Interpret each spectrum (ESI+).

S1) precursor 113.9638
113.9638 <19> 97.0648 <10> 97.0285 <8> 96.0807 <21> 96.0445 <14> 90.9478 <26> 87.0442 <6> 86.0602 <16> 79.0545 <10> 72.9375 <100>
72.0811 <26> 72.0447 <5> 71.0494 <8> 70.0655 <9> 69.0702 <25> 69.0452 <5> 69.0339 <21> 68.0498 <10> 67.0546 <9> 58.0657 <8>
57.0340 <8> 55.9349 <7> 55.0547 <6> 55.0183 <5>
Probably not a sample metabolite as such: iron adduct ion, FeC2H4NO+. This scan alone may not settle the call. RT 0.6 min.

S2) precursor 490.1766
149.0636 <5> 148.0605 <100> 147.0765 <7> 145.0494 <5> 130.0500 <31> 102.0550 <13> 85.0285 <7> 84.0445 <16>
Probably not a sample metabolite as such: magnesium adduct ion, MgC17H30N4O11+. RT 0.5 min.

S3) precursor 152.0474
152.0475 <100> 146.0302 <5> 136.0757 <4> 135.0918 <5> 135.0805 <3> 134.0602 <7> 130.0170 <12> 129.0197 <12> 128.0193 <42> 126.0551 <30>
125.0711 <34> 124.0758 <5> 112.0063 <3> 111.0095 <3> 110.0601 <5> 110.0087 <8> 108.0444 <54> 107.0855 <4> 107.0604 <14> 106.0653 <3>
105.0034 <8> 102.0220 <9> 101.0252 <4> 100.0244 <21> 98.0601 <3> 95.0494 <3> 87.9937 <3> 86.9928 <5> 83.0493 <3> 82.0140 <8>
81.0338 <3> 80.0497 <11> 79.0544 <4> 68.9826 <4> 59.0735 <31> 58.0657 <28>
Tentative composition C6H11KNO+. This ion alone may not settle the call. Much of the strong signal is not assigned to this ion. RT 0.6 min.

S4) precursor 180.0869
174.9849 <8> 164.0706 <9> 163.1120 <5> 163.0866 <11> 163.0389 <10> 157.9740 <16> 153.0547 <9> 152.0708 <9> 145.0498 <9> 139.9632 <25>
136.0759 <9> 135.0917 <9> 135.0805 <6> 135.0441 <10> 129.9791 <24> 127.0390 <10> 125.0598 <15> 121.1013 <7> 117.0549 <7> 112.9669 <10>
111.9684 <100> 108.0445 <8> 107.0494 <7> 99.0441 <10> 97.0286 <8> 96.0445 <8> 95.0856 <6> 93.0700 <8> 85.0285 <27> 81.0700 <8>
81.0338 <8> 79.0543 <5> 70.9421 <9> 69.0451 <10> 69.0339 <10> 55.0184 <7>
Tentative composition C6H14NO5+. Much of the strong signal is not assigned to this ion. RT 0.0 min.

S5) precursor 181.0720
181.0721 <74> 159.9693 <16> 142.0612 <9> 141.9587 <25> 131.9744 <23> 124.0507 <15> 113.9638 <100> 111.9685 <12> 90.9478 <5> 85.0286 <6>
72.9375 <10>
Composition C7H9N4O2+; not identified further. Much of the strong signal is not assigned to this ion. RT 0.8 min.

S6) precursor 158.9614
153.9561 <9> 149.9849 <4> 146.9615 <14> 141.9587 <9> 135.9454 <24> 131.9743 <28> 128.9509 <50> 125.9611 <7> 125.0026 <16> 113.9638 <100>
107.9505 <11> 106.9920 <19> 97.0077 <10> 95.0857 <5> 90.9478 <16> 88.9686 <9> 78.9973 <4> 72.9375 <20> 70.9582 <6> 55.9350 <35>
Reads as inorganic or metal-containing ion. RT 0.7 min.

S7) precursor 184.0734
184.0734 <100>[C5H15NO4P+ (precursor)] 167.0816 <3> 163.9402 <3> 149.0710 <4> 126.0914 <8> 126.0550 <3> 124.9999 <40>[C2H6O4P+] 117.9799 <3> 116.9721 <3> 87.0999 <5>
86.0966 <61>[C5H12N+] 84.9598 <4> 60.0813 <10>[C3H10N+]
Composition C5H15NO4P+; not identified further. This scan alone may not settle the call. RT 0.5 min.

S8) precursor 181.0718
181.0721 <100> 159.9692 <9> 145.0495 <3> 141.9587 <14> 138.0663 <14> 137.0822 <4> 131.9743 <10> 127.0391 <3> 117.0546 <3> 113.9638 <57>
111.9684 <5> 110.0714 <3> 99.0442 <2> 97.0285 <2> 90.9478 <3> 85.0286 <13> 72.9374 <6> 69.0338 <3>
Tentative composition C7H9N4O2+. RT 0.5 min.

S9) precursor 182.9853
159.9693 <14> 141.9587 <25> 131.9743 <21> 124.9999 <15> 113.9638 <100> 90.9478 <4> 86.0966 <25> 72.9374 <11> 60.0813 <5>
Reads as inorganic or metal-containing ion. RT 0.8 min.

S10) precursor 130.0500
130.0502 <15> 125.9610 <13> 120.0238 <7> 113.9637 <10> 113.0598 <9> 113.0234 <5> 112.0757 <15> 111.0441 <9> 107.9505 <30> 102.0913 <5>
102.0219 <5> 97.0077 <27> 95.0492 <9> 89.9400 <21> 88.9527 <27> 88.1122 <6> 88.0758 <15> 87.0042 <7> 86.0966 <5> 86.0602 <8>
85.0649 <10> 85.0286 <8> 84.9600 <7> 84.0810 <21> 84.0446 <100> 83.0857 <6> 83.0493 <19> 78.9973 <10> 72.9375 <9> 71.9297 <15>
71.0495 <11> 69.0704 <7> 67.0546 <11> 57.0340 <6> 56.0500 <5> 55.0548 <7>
Composition C5H8NO3+; not identified further. RT 0.7 min.

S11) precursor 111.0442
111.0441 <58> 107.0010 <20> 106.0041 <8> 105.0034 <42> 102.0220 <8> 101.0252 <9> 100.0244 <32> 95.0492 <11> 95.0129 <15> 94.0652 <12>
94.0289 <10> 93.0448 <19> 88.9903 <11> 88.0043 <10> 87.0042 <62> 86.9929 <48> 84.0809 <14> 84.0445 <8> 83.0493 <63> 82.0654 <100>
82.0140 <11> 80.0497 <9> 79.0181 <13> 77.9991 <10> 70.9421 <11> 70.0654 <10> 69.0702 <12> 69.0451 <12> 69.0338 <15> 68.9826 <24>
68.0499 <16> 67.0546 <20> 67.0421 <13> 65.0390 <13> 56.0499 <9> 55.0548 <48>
Neutral losses: CO to 83.0493, CH4O to 79.0181, C2H2O to 69.0338, CO2 to 67.0546. Low-mass fragments fit 95.0492 C6H7O+, 95.0129 C5H3O2+, 83.0493 C5H7O+, 79.0181 C5H3O+, 69.0451 C3H5N2+, 69.0338 C4H5O+, 67.0546 C5H7+, 65.0390 C5H5+. RT 0.7 min.

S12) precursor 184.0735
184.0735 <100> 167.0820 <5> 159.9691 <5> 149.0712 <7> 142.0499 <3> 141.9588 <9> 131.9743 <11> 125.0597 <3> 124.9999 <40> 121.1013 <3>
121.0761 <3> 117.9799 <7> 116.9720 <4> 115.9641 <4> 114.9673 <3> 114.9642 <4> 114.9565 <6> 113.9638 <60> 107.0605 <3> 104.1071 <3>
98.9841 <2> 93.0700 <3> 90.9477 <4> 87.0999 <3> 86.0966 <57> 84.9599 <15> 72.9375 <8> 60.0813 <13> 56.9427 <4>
Composition C5H15NO4P+; not identified further. RT 0.8 min.

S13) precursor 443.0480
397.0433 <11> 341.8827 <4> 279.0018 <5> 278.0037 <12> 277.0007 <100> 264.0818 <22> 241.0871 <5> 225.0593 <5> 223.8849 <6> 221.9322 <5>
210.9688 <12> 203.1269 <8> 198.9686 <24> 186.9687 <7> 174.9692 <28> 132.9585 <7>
Neutral losses: CH2O2 to 397.0433. RT 0.5 min.

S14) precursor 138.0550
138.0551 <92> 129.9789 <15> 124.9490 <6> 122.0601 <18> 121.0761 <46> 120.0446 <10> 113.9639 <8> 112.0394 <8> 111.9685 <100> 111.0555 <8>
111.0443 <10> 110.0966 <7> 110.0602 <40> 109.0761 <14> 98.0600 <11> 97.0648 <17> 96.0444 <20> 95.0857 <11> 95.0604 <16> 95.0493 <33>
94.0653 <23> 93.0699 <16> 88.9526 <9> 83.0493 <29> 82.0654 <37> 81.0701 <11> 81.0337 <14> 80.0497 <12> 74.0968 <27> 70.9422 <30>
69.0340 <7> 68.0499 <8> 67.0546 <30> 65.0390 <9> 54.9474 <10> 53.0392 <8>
Composition C7H8NO2+; not identified further. RT 0.6 min.

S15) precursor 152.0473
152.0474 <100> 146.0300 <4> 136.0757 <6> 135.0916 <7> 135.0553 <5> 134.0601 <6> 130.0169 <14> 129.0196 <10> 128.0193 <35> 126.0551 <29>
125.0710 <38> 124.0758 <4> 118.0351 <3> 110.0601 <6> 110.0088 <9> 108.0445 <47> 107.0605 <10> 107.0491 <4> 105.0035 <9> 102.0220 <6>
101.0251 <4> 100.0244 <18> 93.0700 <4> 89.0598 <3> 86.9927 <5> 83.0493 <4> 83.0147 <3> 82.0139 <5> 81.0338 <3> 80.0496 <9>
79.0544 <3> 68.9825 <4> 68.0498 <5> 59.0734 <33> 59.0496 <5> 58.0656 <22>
Low-mass fragments fit 108.0445 C6H6NO+, 107.0491 C7H7O+, 89.0598 C4H9O2+, 83.0493 C5H7O+, 81.0338 C5H5O+, 80.0496 C5H6N+, 79.0544 C6H7+, 68.0498 C4H6N+, 59.0496 C3H7O+, 58.0656 C3H8N+. RT 0.5 min.

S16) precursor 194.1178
194.1177 <100>[C11H16NO2+ (precursor)] 176.0706 <5> 172.9773 <6> 171.1570 <4> 170.9731 <7> 152.0710 <5>[C8H10NO2+] 150.0918 <7>[C9H12NO+] 149.9617 <5> 149.0713 <6> 149.0597 <6>[C9H9O2+]
148.0756 <5>[C9H10NO+] 138.0662 <8> 135.0802 <6>[C9H11O+] 135.0442 <52>[C8H7O2+] 125.9640 <6> 106.0885 <4> 99.9158 <4> 97.0651 <4>[C6H9O+] 93.0699 <5>[C7H9+] 89.0599 <24>
83.9298 <6> 83.0491 <5>[C5H7O+] 81.0703 <5>[C6H9+] 81.0337 <6>[C5H5O+] 80.0497 <6>[C5H6N+] 71.0430 <4> 69.0339 <4>[C4H5O+] 58.0656 <12>[C3H8N+] 56.9302 <3>
Likely formula C11H15NO2 ([M+H]+, ion C11H16NO2+). RT 0.1 min.

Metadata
Species: Homo sapiens
MS platform: Q Exactive
This injection: material: human milk
Repository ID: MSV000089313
